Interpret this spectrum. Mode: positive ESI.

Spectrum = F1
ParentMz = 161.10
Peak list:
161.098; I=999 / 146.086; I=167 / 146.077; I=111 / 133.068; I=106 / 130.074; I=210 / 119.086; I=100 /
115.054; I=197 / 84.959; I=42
No formula scored well. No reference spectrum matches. It comes off at 12.8 min.

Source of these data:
Mass spectrometer: ABI Sciex 5600 TripleTOF
Preparation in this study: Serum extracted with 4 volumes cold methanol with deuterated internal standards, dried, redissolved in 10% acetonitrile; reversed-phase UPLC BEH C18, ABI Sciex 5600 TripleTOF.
Run type: standard
Sample: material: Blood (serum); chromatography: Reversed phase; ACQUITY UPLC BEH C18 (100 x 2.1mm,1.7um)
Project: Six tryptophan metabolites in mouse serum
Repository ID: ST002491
